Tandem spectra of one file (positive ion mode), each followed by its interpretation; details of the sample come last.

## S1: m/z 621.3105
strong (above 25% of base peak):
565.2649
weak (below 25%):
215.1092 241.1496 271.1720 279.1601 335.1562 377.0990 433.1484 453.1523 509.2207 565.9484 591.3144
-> Ion formula C33H51O7P2+; adduct and structure open. This scan alone may not settle the call. It comes off at 36.1 min.

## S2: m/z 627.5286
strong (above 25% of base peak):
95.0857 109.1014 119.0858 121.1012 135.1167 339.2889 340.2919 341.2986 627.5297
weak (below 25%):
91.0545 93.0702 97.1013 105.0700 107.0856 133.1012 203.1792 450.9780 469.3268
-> Fragments with one fitting formula: 135.1167 C10H15+, 133.1012 C10H13+, 121.1012 C9H13+, 119.0858 C9H11+, 109.1014 C8H13+, 107.0856 C8H11+, 105.0700 C8H9+, 97.1013 C7H13+, 95.0857 C7H11+, 93.0702 C7H9+, 91.0545 C7H7+. Formula: undetermined. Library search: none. It comes off at 41.8 min.

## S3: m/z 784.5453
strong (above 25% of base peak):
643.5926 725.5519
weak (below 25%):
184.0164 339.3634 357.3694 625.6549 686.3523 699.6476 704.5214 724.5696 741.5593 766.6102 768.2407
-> Tentatively the lipid PE 38:4;O (C43H78NO9P, [M+H]+). This scan alone may not settle the call. It comes off at 37.5 min.
Annotated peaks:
184.0164 C7H7NO3P+
643.5926 C42H77NO3+•
725.5519 C42H78O7P+

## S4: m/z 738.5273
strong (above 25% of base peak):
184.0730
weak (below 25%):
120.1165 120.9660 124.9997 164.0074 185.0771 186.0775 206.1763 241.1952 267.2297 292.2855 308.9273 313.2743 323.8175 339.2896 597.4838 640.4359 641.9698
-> Tentatively the lipid PC 30:0;O2 (C38H76NO10P, [M+H]+). It comes off at 36.0 min.
Annotated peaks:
184.0730 C5H15NO4P+
597.4838 C32H70O7P+

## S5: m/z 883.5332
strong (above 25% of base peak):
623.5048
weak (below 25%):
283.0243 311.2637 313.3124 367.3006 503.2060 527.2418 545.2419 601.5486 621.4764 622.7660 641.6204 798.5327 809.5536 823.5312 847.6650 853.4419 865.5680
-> Likely the lipid PI 38:6 (C47H79O13P, [M+H]+). It comes off at 38.7 min.
Annotated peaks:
367.3006 C26H39O+
527.2418 C26H40O9P+
798.5327 C47H74O10+•

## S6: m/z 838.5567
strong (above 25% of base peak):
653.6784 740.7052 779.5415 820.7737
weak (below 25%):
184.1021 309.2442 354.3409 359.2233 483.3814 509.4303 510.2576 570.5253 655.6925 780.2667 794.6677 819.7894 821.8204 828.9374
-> Best ion formula, uncertain: C46H79NO10P+. What was isolated is the M+2 isotope of that ion. It comes off at 48.6 min.

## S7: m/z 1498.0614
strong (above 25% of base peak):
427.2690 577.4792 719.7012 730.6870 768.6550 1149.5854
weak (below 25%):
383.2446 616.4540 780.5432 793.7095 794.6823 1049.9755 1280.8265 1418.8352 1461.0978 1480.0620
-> Best ion formula, uncertain: C80H155O20P2+. This ion alone may not settle the call. Much of the strong signal is not assigned to this ion. It comes off at 46.4 min.

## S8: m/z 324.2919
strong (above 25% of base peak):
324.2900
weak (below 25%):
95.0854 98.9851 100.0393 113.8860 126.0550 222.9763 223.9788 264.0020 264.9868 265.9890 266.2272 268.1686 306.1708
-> Fragments with one fitting formula: 100.0393 C4H6NO2+, 95.0854 C7H11+. Formula: undetermined. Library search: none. It comes off at 46.8 min.

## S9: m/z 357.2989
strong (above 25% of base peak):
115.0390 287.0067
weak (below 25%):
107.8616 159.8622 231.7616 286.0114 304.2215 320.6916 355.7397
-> Best ion formula, uncertain: C21H41O4+. Likely class: Fatty Acyls. It comes off at 48.3 min.
Annotated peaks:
115.0390 C5H7O3+

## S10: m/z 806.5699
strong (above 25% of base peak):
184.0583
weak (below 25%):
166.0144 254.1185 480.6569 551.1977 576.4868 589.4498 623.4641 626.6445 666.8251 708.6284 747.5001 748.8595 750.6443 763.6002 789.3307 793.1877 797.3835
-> Best ion formula, uncertain: C46H81NO8P+. This scan alone may not settle the call. It comes off at 47.1 min.

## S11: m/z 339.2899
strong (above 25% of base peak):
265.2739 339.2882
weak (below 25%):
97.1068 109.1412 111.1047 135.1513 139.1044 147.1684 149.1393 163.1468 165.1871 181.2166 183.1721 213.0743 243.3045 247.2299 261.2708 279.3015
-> Ion formula C21H39O3+; adduct and structure open. This scan alone may not settle the call. It comes off at 41.8 min.

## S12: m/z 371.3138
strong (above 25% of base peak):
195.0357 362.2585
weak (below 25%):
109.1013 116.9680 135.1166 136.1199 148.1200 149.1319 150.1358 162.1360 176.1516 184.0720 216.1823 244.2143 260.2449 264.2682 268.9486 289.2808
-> Fragments with one fitting formula: 149.1319 C11H17+, 135.1166 C10H15+, 109.1013 C8H13+. Formula: undetermined. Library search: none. It comes off at 49.1 min.

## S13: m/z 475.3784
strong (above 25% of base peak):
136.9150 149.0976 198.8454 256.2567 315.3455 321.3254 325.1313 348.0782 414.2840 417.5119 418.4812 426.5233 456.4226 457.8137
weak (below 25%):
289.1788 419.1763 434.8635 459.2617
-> Best ion formula, uncertain: C30H51O4+. This scan alone may not settle the call. It comes off at 47.3 min.

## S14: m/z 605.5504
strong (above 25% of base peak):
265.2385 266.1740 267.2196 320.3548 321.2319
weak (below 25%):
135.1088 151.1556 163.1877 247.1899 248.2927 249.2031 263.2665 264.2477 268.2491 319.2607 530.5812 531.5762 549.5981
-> Ion formula C39H73O4+; adduct and structure open. This scan alone may not settle the call. It comes off at 46.9 min.

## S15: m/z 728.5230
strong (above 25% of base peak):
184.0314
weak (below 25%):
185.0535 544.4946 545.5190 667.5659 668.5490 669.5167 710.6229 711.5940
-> Tentatively the lipid PC 32:3 (C40H74NO8P, [M+H]+). It comes off at 45.2 min.

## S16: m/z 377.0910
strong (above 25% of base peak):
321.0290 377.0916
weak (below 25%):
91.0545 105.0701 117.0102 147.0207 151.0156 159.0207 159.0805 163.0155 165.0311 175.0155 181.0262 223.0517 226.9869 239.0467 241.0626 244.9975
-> Reads as metal adduct ion. It comes off at 33.7 min.

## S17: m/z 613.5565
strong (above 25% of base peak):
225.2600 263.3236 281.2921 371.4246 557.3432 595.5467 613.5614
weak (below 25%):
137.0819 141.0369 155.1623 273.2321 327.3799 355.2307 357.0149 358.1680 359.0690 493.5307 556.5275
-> Losses from the precursor: H2O to 595.5467. Formula: undetermined. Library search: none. It comes off at 48.1 min.

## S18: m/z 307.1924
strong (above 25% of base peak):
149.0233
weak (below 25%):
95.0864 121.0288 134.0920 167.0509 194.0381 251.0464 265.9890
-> Best ion formula, uncertain: C18H27O4+. This scan alone may not settle the call. It comes off at 40.5 min.
Ranked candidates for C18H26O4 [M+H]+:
Dipentyl phthalate, CCCCCOC(=O)c1ccccc1C(=O)OCCCCC: 0.21
something else: 0.79
Annotated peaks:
149.0233 C8H5O3+

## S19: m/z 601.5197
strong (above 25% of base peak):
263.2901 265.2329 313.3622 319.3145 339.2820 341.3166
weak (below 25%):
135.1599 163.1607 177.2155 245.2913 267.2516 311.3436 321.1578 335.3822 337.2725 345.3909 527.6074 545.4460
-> Best ion formula, uncertain: C39H69O4+. Much of the strong signal is not assigned to this ion. It comes off at 45.8 min.

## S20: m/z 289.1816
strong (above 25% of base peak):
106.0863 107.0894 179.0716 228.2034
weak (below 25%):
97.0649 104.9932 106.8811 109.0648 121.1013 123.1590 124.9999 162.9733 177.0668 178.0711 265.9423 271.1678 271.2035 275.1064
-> Fragments with one fitting formula: 121.1013 C9H13+. Formula: undetermined. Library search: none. It comes off at 40.6 min.

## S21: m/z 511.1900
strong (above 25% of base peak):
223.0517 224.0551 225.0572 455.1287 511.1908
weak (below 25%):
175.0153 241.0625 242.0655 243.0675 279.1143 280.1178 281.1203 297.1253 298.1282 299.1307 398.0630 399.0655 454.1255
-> Losses from the precursor: C4H8 to 455.1287. Formula candidates: C27H31N2O6S+ 0.09. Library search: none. It comes off at 33.6 min.

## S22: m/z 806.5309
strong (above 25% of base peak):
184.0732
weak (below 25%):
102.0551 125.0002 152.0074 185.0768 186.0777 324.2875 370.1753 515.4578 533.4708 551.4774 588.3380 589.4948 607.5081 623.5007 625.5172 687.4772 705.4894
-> Best ion formula, uncertain: C45H77NO9P+. It comes off at 44.9 min.
Annotated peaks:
102.0551 C4H8NO2+
184.0732 C5H15NO4P+

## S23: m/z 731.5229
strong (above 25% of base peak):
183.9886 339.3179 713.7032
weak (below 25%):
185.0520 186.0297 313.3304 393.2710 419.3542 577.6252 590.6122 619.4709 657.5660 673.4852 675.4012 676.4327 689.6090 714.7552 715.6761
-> Best ion formula, uncertain: C40H76O9P+. Much of the strong signal is not assigned to this ion. It comes off at 42.4 min.

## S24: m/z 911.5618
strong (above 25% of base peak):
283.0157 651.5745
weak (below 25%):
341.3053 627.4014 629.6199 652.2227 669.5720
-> Tentatively the lipid PI 38:3 (C47H85O13P, [M+Na]+). It comes off at 49.1 min.
Annotated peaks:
629.6199 C41H82NaO2+
651.5745 C44H75O3+

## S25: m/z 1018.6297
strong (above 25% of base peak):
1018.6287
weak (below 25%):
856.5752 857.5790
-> Tentatively iGb3Cer d18:1/14:0, CCCCCCCCCCCCCC=CC(O)C(COC1OC(CO)C(OC2OC(CO)C(O)C(OC3OC(CO)C(O)C(O)C3O)C2O)C(O)C1O)NC(=O)CCCCCCCCCCCCC or a related isomer (C50H93NO18, [M+Na]+). It comes off at 38.9 min.
Ranked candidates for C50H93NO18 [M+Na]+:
CCCCCCCCCCCCCC=CC(O)C(COC1OC(CO)C(OC2OC(CO)C(OC3OC(CO)C(O)C(O)C3O)C(O)C2O)C(O)C1O)NC(=O)CCCCCCCCCCCCC: 0.25
iGb3Cer d18:1/14:0, CCCCCCCCCCCCCC=CC(O)C(COC1OC(CO)C(OC2OC(CO)C(O)C(OC3OC(CO)C(O)C(O)C3O)C2O)C(O)C1O)NC(=O)CCCCCCCCCCCCC: 0.09
CCCCCCCCCCCCC=CC(O)C(COC1OC(CO)C(OC2OC(CO)C(OC3OC(CO)C(O)C(O)C3O)C(O)C2O)C(O)C1O)NC(=O)CCCCCCCCCCCCCC: 0.04
CCCCCCCCCCCC=CC(O)C(COC1OC(CO)C(OC2OC(CO)C(OC3OC(CO)C(O)C(O)C3O)C(O)C2O)C(O)C1O)NC(=O)CCCCCCCCCCCCCCC: 0.04
CCCCCCCCCCCCCCCC=CC(O)C(COC1OC(CO)C(OC2OC(CO)C(OC3OC(CO)C(O)C(O)C3O)C(O)C2O)C(O)C1O)NC(=O)CCCCCCCCCCC: 0.03
something else: 0.55
Annotated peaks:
856.5752 C44H83NNaO13+
1018.6287 C50H93NNaO18+ precursor

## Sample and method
Species: Homo sapiens
Acquired on: LTQ Orbitrap Velos
Sample: time: 24 h; method: lipidomics LC-MS/MS, positive mode, C18 column, LTQ Orbitrap Velos; treatment: mock infection; strain: Calu-3; extract: MPLEx chloroform/methanol, organic phase (lipids); material: cultured lung cells, lipid extract
Dataset: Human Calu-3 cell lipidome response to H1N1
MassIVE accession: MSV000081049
